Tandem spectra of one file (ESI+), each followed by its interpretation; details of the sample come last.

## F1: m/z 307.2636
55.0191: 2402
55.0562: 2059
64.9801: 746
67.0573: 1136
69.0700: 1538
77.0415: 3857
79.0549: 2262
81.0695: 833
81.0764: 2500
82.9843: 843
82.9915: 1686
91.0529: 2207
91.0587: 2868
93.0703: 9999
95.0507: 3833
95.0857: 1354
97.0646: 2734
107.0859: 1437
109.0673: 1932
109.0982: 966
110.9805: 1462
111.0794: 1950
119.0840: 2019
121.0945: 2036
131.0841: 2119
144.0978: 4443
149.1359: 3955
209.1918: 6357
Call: Best ion formula, uncertain: C20H35O2+. Observed at 21.0 min.

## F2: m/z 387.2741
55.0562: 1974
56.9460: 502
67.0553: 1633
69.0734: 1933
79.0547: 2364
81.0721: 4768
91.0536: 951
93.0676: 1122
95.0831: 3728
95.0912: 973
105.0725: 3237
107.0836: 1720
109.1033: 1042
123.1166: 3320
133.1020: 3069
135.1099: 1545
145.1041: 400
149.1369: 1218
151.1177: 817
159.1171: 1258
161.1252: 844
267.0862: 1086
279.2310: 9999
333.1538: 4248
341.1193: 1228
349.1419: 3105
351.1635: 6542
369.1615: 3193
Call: Best ion formula, uncertain: C21H39O6+. Much of the strong signal is not assigned to this ion. Observed at 20.9 min.

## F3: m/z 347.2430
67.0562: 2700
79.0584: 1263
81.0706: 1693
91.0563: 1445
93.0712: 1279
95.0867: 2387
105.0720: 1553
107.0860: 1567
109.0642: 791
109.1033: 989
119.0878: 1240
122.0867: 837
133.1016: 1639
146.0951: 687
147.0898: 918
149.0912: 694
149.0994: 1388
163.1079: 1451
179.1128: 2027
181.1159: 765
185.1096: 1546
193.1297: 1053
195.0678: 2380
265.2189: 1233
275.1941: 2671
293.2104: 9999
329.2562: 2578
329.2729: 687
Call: Best ion formula, uncertain: C18H35O6+. Observed at 20.8 min.

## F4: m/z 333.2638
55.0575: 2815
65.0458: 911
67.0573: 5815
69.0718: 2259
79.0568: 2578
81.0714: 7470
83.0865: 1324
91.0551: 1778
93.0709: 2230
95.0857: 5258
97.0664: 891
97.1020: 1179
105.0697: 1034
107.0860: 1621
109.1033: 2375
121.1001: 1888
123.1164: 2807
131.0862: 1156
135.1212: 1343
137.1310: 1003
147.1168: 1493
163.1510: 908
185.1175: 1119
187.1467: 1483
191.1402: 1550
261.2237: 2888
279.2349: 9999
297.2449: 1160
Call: Best ion formula, uncertain: C18H37O5+. Another ion of the same compound would help confirm this. Observed at 21.0 min.

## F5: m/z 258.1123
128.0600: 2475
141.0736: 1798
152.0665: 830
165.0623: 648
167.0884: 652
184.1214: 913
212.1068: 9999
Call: Best ion formula, uncertain: C15H16NO3+. Confidence 0.79. Observed at 21.0 min.
Peak formulas, by exact mass: 212.1068 C14H14NO+ (CH2O2 lost)

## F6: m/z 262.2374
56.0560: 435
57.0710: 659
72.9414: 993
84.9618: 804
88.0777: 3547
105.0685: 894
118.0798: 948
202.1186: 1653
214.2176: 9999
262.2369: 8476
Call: C14H32NO3+; most likely C14H31NO3 as [M+H]+. No structure assigned. A better scan would help confirm this. Confidence 0.76. Observed at 20.8 min.
Peak formulas, by exact mass: 57.0710 C4H9+ | 214.2176 C13H28NO+ (CH4O2 lost) | 262.2369 precursor
Possible structures for C14H31NO3 [M+H]+ (probability): N,N-bis(2-hydroxyethyl)decan-1-amine oxide, CCCCCCCCCC[N+]([O-])(CCO)CCO, p=31% | other, p=69%

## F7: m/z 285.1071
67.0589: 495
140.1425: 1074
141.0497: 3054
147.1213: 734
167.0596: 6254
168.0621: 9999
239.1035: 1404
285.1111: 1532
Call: Best ion formula, uncertain: C15H14N3O3+. What was isolated is the M+1 isotope of that ion. Observed at 20.8 min.

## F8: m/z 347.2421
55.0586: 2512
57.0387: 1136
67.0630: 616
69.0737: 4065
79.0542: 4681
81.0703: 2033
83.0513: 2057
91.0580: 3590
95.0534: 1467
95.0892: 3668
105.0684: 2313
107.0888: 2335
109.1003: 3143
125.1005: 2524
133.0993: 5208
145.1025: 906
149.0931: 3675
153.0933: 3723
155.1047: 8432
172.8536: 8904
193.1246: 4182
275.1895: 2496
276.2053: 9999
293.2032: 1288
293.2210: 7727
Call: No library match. Formula: undetermined. Fragments with one fitting formula: 145.1025 C11H13+, 81.0703 C6H9+, 79.0542 C6H7+. Observed at 20.9 min.

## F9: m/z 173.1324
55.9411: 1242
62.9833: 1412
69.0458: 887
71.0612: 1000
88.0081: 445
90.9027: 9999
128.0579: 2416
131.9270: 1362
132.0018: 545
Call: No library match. Formula: undetermined. Observed at 21.2 min.

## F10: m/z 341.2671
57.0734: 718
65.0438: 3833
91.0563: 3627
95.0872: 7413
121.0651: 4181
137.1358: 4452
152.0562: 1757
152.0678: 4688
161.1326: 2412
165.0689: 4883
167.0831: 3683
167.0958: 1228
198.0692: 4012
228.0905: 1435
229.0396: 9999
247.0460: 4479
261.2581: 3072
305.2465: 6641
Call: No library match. Formula: undetermined. Losses from the precursor: 2 H2O to 305.2465. Observed at 20.9 min.

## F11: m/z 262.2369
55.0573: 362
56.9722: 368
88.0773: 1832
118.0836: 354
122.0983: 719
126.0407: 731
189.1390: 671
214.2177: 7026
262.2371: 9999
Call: [M+H]+ of C14H31NO3; a weak lead is N,N-bis(2-hydroxyethyl)decan-1-amine oxide, CCCCCCCCCC[N+]([O-])(CCO)CCO or something close to it. A better scan would help confirm this. Confidence 0.59. Observed at 20.9 min.
Peak formulas, by exact mass: 214.2177 C13H28NO+ (CH4O2 lost) | 262.2371 precursor
Possible structures for C14H31NO3 [M+H]+ (probability): N,N-bis(2-hydroxyethyl)decan-1-amine oxide, CCCCCCCCCC[N+]([O-])(CCO)CCO, p=59% | other, p=41%

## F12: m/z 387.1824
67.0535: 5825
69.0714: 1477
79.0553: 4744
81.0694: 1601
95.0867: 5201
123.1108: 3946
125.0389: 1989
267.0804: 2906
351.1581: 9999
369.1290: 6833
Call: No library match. Formula: undetermined. Fragments with one fitting formula: 95.0867 C7H11+, 79.0553 C6H7+. Observed at 21.0 min.

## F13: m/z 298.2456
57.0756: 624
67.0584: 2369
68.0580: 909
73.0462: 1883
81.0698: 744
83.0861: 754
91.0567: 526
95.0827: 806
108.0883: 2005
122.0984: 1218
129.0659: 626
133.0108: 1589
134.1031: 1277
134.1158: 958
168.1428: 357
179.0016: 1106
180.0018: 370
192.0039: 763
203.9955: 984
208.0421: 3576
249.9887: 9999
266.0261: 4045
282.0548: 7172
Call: Best ion formula, uncertain: C18H33O3+. What was isolated is the M+1 isotope of that ion. Observed at 21.3 min.

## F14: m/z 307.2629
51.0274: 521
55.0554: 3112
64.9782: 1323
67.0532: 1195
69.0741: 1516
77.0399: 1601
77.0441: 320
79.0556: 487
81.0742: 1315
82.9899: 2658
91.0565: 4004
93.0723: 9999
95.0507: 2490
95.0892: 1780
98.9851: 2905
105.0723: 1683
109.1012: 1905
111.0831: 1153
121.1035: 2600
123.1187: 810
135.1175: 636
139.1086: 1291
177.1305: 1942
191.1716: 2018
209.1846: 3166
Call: C20H35O2+; most likely C20H34O2 as [M+H]+. No structure assigned. Much of the strong signal is not assigned to this ion. Observed at 21.3 min.

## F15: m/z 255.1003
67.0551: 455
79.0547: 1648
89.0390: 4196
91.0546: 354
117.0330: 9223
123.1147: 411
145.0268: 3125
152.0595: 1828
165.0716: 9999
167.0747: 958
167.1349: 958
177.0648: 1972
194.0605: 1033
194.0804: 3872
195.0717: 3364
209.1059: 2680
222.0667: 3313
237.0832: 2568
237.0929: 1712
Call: Best ion formula, uncertain: C16H15O3+. A better scan would help confirm this. Much of the strong signal is not assigned to this ion. Observed at 20.8 min.

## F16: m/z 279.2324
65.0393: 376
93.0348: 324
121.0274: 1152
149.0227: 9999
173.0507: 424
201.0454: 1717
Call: Composition C18H31O2+; not identified further. A better scan would help confirm this. Much of the strong signal is not assigned to this ion. Observed at 21.0 min.

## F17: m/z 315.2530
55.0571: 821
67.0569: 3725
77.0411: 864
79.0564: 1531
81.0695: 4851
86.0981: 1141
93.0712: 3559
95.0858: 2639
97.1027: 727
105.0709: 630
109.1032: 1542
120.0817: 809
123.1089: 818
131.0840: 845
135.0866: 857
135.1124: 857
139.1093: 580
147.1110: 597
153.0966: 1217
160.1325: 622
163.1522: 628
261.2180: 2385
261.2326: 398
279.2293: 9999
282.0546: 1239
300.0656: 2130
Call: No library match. Formula: undetermined. Fragments with one fitting formula: 120.0817 C8H10N+, 105.0709 C8H9+, 95.0858 C7H11+, 93.0712 C7H9+, 81.0695 C6H9+. Observed at 21.0 min.

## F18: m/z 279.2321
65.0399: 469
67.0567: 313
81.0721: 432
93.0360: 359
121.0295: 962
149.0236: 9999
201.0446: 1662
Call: Composition C18H31O2+; not identified further. A better scan would help confirm this. Much of the strong signal is not assigned to this ion. Observed at 21.3 min.

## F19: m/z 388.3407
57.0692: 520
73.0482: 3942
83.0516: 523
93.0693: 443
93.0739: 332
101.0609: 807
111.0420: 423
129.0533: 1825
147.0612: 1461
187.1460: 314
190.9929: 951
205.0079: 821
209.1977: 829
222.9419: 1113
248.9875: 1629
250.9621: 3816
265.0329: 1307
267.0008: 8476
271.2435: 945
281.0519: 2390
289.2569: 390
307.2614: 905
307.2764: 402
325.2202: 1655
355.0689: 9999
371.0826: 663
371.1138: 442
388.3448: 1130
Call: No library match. Formula: undetermined. Fragments with one fitting formula: 101.0609 C5H9O2+, 57.0692 C4H9+. Observed at 21.0 min.

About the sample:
Source given for the study: vinegar
MS platform: Agilent 5977B,  TripleTOF5600
Material: commercial vinegar
Data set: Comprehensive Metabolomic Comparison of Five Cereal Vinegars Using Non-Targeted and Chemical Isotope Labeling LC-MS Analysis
Keywords: GC-MS, LC-MS
